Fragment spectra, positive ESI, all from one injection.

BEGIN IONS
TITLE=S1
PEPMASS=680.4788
383.1386 4 C22H24O4P+
439.2019 24 C26H32O4P+
495.2653 100 C30H40O4P+
496.2682 29
551.3268 86 C34H48O4P+
552.3315 33
553.3304 7
607.3889 81 C38H56O4P+ (loss of C4H11N)
608.3945 33
663.4539 60 C42H64O4P+ (loss of NH3)
664.4563 28
665.4584 6
666.4628 2
677.3688 1
END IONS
Likely Tris(2,4-di-tert-butylphenyl)phosphate, CC(C)(C)c1ccc(OP(=O)(Oc2ccc(C(C)(C)C)cc2C(C)(C)C)Oc2ccc(C(C)(C)C)cc2C(C)(C)C)c(C(C)(C)C)c1 (C42H63O4P, [M+NH4]+). Elutes at 11.1 min.
Ranked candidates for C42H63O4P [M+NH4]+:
Tris(2,4-di-tert-butylphenyl)phosphate, CC(C)(C)c1ccc(OP(=O)(Oc2ccc(C(C)(C)C)cc2C(C)(C)C)Oc2ccc(C(C)(C)C)cc2C(C)(C)C)c(C(C)(C)C)c1, p=80%
something else, p=20%

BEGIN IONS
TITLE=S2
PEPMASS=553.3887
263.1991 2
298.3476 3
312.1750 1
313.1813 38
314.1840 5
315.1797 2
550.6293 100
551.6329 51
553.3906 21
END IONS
Tentative composition C30H58NaO5S+. This ion alone may not settle the call. Much of the strong signal is not assigned to this ion. Elutes at 11.2 min.

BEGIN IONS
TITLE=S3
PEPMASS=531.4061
73.0270 10
85.1000 7 C6H13+
97.0993 6
104.9992 100 C3H5O2S+
111.1143 6
123.0123 3
129.0364 2
141.0020 3
149.1322 3
159.0097 9 C6H7O3S+
166.0888 3
169.1945 4
177.0219 8 C6H9O4S+
195.0330 3
227.1813 4
273.1884 3
282.2852 6
291.1939 5 C18H27O3+
318.7893 6
345.2115 9
363.7916 7
381.8004 4
408.7878 5
453.7873 10
483.2983 3
499.3930 2
528.4435 5
529.4005 4
END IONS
[M+H]+ of C30H58O5S; probably CCCCCCCCCCCCOC(=O)CCSCCC(=O)OCCCCCCC(O)CCCCC or a near isomer. This scan alone may not settle the call. Elutes at 11.2 min.
Ranked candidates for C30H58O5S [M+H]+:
Didodecyl 3,3'-sulphinylbispropionate, CCCCCCCCCCCCOC(=O)CC[S+]([O-])CCC(=O)OCCCCCCCCCCCC, p=30%
CCCCCCCCCCCCOC(=O)CCSCCC(=O)OCCCCCCC(O)CCCCC, p=5%
something else, p=65%

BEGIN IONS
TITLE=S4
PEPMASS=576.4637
71.0846 10 C5H11+
74.0310 4
85.0996 9
104.9998 100 C3H5O2S+
110.1041 4
123.0102 14 C3H7O3S+
159.0139 7
160.0148 4
254.2517 4
274.1880 6
280.2651 6
282.2795 12 C18H36NO+
291.2000 6
296.2569 4 C18H34NO2+
299.3104 5
308.2245 5 C15H34NO3S+
314.3259 4
323.3008 6
334.2414 4
345.2063 28
418.2461 4
421.0675 4
467.2393 4
514.3903 6 C29H56NO4S+ (loss of C3H10O)
531.4097 16
538.3176 6
564.5212 4
573.4320 8
END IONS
Tentative composition C32H66NO5S+. Elutes at 11.2 min.

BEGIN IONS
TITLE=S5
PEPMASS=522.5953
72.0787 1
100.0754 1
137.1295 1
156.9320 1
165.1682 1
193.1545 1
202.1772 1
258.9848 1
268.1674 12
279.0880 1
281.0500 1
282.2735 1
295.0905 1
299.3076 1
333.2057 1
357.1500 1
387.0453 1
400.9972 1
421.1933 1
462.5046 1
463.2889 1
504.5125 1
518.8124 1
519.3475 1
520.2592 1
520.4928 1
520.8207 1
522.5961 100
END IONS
Tentative composition C36H76N+. Elutes at 11.3 min.

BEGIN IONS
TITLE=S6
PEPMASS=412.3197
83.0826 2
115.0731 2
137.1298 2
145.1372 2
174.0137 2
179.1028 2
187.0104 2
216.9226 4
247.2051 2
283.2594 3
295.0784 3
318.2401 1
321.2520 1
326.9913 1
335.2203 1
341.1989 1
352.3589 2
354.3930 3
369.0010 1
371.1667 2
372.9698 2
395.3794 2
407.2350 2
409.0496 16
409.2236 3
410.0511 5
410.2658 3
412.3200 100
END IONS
Tentative composition C27H42NO2+. Elutes at 11.3 min.

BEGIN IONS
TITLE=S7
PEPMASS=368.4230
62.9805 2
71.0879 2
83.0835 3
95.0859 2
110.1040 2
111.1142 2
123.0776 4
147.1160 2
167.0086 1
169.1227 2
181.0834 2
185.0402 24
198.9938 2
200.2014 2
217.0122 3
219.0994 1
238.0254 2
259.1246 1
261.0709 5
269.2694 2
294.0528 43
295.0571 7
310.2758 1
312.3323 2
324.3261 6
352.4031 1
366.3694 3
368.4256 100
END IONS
Tentative composition C25H54N+. This scan alone may not settle the call. Elutes at 11.3 min.

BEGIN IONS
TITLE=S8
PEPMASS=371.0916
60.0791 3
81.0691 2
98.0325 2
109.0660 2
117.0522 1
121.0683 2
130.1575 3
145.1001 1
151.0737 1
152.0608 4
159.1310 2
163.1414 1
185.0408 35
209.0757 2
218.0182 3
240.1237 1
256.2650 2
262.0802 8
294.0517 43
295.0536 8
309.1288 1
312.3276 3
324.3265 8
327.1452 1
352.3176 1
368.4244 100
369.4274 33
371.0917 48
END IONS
Tentative composition C24H19S2+. Much of the strong signal is not assigned to this ion. Elutes at 11.4 min.

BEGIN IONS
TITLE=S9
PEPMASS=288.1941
62.9805 4
80.9463 4
105.0752 3
128.0496 4 C9H6N+
135.1167 2
145.0555 2
146.0582 14
150.0502 3
158.0643 3
159.0832 3
175.0625 100 C10H9NO2+•
177.0674 3
186.0546 27
188.0690 21 C11H10NO2+
189.0777 8
200.0724 7
202.0873 6
202.8656 3
216.0080 5
230.8814 2
268.3021 2
284.3355 7
286.1792 26
288.1958 95 C18H26NO2+ (precursor)
END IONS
Tentative composition C18H26NO2+. Likely class: Quinolines and derivatives. This scan alone may not settle the call. Elutes at 11.4 min.

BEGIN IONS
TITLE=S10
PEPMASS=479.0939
82.9435 3
86.0954 3
95.0837 10
121.1009 3
144.0748 4
181.0832 5
200.8677 3
210.0715 3
217.0117 14 C12H9S2+
239.1461 4
256.2612 3
260.0672 7
262.0592 3
281.3068 4
293.0457 25
295.1526 4
296.2956 7
351.1768 4
370.0883 6
399.2619 3
402.0554 51 C24H18S3+•
404.0573 8
421.3062 3
437.7881 5
440.2721 3
475.5174 3
477.3669 3
479.0944 100 C30H23S3+ (precursor)
END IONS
Tentatively phenyl-bis(4-phenylsulfanylphenyl)sulfanium, c1ccc(Sc2ccc([S+](c3ccccc3)c3ccc(Sc4ccccc4)cc3)cc2)cc1 or a related isomer (C30H23S3, [M]+). This scan alone may not settle the call. Elutes at 11.6 min.
Ranked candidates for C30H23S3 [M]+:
phenyl-bis(4-phenylsulfanylphenyl)sulfanium, c1ccc(Sc2ccc([S+](c3ccccc3)c3ccc(Sc4ccccc4)cc3)cc2)cc1, p=37%
c1ccc(Sc2ccc(Sc3ccc([S+](c4ccccc4)c4ccccc4)cc3)cc2)cc1, p=7%
something else, p=56%

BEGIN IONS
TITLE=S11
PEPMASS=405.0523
99.0454 1
118.0695 1
139.0479 1
151.0701 1
160.0337 2
182.8876 1
184.0345 12 C12H8S+•
185.0421 50 C12H9S+
217.0116 2
219.0021 27 C12H8ClS+
220.9994 9
222.0043 2
222.9975 1
229.1009 3
250.9747 7 C12H8ClS2+
252.9696 4
260.0651 6
261.0727 11 C18H13S+
283.2615 5
296.0399 11 C18H13ClS+•
299.0447 2
328.0142 80 C18H13ClS2+•
329.0189 21
330.0109 47
332.0071 2
402.4083 3
403.4048 2
405.0536 100 C24H18ClS2+ (precursor)
END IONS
Likely formula C24H18ClS2 ([M]+, ion C24H18ClS2+). Elutes at 11.7 min.
Ranked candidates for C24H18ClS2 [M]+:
Clc1ccc(Sc2ccc([S+](c3ccccc3)c3ccccc3)cc2)cc1 (in silico), p=18%
(4-chlorophenyl)-phenyl-(4-phenylsulfanylphenyl)sulfanium, Clc1ccc([S+](c2ccccc2)c2ccc(Sc3ccccc3)cc2)cc1, p=8%
something else, p=74%

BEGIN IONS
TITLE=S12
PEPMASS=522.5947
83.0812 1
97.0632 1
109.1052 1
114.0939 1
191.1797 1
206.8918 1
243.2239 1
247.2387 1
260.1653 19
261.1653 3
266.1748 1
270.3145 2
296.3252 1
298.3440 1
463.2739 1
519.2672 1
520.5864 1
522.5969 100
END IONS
Tentative composition C36H76N+. Elutes at 11.9 min.

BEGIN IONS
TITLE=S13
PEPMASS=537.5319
107.0842 1
144.0731 1
196.0998 1
239.2348 2
254.2479 3
262.2490 2
264.2686 22 C18H34N+
274.7972 1
282.2787 100 C18H36NO+
283.2805 25
293.9719 2
299.3056 24 C18H39N2O+
311.2919 2
318.7899 7
319.7969 4
361.8011 1
363.7877 6
376.2396 1
379.7802 2
408.7874 7
453.7865 2
465.1786 1
477.2382 1
518.5296 1
520.5248 2
535.2250 1
535.5002 2
537.5330 5 C34H69N2O2+ (precursor)
END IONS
Tentatively N-[2-(hexadecanoylamino)ethyl]hexadecanamide, CCCCCCCCCCCCCCCC(=O)NCCNC(=O)CCCCCCCCCCCCCCC or a related isomer (C34H68N2O2, [M+H]+). Elutes at 12.0 min.
Ranked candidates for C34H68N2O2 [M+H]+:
N-[2-(hexadecanoylamino)ethyl]hexadecanamide, CCCCCCCCCCCCCCCC(=O)NCCNC(=O)CCCCCCCCCCCCCCC, p=36%
18-(hexadecanoylamino)octadecanamide, CCCCCCCCCCCCCCCC(=O)NCCCCCCCCCCCCCCCCCC(N)=O, p=5%
N-[1-(hexadecanoylamino)ethyl]hexadecanamide, CCCCCCCCCCCCCCCC(=O)NC(C)NC(=O)CCCCCCCCCCCCCCC, p=4%
2-pentyl-N-[2-(2-pentylundecanoylamino)ethyl]undecanamide, CCCCCCCCCC(CCCCC)C(=O)NCCNC(=O)C(CCCCC)CCCCCCCCC, p=3%
something else, p=52%

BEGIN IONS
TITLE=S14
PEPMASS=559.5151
95.0846 3
119.9553 2
121.0977 2
128.1388 1
156.1484 2
206.0371 1
207.1704 1
211.0826 3
224.0999 1
252.2672 10 C17H34N+
253.2647 2
262.2545 3
264.2679 69 C18H34N+
267.2661 1
282.2757 17
301.2134 4
302.2168 5
310.3117 3
312.2964 2
345.1529 2
480.0916 1
518.5384 1
526.4855 2
544.5041 4
556.1272 3
557.4446 5
557.5090 2
559.5174 100 C34H68N2NaO2+ (precursor)
END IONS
Tentatively N-[2-(hexadecanoylamino)ethyl]hexadecanamide, CCCCCCCCCCCCCCCC(=O)NCCNC(=O)CCCCCCCCCCCCCCC or a related isomer (C34H68N2O2, [M+Na]+). This ion alone may not settle the call. Elutes at 12.0 min.

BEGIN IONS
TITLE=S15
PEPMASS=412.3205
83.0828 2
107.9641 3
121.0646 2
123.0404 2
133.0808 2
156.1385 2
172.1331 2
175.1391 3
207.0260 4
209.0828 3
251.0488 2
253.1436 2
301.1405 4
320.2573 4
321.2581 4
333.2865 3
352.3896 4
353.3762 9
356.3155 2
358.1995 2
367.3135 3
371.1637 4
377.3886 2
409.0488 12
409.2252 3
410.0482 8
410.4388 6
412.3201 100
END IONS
Tentative composition C27H42NO2+. Elutes at 12.0 min.

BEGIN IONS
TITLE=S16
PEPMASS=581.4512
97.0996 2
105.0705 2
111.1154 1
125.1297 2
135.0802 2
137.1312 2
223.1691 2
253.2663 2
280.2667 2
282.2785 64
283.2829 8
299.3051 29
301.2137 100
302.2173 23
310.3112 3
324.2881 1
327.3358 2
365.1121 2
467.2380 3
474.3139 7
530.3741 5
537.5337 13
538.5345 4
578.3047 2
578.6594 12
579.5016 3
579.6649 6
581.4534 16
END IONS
Candidate ion formulas, none certain: C33H61N2O6+ (51% of fragment height). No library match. Elutes at 12.1 min.

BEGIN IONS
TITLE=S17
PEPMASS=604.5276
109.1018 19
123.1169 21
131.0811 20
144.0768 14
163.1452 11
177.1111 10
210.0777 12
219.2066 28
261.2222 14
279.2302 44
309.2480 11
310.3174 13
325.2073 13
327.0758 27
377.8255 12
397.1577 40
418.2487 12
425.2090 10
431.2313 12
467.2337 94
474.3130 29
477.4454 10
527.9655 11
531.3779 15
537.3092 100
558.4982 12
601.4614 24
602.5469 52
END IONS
By mass alone: 123.1169 C9H15+. No confident formula. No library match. Elutes at 12.1 min.

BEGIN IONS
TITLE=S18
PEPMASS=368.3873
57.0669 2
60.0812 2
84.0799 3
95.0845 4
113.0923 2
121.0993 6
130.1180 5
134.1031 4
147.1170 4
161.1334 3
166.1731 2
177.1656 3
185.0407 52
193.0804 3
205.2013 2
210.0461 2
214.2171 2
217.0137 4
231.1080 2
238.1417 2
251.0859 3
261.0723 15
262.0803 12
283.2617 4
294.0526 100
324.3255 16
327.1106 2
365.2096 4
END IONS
Tentative composition C24H50NO+. The call may need more than this one scan. Elutes at 12.3 min.

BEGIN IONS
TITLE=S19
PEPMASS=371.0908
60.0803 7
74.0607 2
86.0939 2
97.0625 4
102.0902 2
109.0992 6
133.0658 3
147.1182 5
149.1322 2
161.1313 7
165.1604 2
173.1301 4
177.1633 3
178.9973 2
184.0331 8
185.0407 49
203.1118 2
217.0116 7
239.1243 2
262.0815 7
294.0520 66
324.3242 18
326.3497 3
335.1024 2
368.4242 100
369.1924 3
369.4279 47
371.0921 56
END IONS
Tentative composition C24H19S2+. Elutes at 12.3 min.

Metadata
Organism: Pseudomonas aeruginosa
Acquired on: impact
Sample metadata: time: 72 h; medium: SCFM1 with 0.5% porcine gastric mucin; strain: PAO1
Data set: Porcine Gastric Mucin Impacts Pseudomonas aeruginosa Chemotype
